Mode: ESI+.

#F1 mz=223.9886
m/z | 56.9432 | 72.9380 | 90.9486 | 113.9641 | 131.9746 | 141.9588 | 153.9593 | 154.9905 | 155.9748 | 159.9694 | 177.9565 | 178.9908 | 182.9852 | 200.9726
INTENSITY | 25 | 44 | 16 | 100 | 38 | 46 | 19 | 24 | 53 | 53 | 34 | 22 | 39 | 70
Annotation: Reads as inorganic or metal-containing ion. RT = 918 s

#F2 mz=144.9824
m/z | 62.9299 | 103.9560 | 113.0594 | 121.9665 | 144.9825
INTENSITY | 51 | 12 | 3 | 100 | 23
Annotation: Reads as inorganic or metal-containing ion. RT = 918 s

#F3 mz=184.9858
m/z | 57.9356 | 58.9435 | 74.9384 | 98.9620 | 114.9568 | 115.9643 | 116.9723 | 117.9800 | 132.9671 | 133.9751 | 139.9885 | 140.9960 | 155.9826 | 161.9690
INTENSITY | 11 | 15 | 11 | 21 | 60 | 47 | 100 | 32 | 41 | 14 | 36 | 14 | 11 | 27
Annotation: Reads as inorganic or metal-containing ion. RT = 918 s

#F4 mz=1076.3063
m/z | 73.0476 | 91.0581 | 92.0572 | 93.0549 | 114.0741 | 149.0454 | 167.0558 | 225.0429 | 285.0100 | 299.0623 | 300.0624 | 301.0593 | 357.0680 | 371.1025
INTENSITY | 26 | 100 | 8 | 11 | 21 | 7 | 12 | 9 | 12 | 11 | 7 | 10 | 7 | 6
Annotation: No annotation. RT = 919 s

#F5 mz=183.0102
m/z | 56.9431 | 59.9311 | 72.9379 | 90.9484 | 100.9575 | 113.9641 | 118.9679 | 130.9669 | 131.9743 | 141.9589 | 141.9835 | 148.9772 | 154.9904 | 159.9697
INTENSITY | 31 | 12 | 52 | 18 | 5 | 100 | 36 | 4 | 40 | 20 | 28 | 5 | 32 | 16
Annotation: Reads as inorganic or metal-containing ion. RT = 919 s

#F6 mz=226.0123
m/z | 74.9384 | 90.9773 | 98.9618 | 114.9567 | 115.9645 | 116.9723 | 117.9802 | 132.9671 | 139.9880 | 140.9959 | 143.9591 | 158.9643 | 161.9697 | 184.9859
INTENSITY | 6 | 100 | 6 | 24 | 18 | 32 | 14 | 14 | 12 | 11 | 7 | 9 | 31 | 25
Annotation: Reads as inorganic or metal-containing ion. RT = 920 s

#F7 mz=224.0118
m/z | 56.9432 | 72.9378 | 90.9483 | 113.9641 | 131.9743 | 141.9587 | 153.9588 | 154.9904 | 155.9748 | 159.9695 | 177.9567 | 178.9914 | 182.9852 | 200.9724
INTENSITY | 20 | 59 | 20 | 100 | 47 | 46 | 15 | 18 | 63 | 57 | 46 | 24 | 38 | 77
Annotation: Reads as inorganic or metal-containing ion. RT = 921 s

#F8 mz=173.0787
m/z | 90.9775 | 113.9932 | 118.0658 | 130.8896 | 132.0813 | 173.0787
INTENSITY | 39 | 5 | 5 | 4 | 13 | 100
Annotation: No confident match or formula. RT = 921 s

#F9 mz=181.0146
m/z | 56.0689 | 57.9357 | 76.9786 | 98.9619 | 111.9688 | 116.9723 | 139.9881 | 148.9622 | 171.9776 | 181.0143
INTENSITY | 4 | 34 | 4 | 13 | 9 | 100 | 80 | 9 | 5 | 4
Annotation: Reads as inorganic or metal-containing ion. RT = 922 s

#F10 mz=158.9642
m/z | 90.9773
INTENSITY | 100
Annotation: Reads as inorganic or metal-containing ion. This scan alone may not settle the call. RT = 923 s

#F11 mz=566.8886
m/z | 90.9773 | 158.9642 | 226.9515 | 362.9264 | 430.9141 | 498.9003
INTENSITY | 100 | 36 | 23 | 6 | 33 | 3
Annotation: Reads as inorganic or metal-containing ion. RT = 923 s

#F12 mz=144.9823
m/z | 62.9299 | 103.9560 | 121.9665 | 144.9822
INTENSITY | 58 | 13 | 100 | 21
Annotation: Reads as inorganic or metal-containing ion. This scan alone may not settle the call. RT = 924 s

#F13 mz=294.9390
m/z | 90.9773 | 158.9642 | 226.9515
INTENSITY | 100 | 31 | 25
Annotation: Reads as inorganic or metal-containing ion. RT = 924 s

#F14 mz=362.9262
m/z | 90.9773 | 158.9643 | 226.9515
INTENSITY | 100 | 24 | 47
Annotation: Reads as inorganic or metal-containing ion. RT = 924 s

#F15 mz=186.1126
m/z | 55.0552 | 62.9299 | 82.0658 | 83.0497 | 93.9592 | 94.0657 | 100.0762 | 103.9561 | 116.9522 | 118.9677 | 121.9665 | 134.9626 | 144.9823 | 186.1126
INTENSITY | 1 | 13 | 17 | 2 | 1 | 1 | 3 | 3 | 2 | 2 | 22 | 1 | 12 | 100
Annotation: Reads as inorganic or metal-containing ion. This scan alone may not settle the call. RT = 924 s

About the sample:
Organism: Mus musculus domesticus
Acquired on: Q Exactive
Run details: material: serum
Title: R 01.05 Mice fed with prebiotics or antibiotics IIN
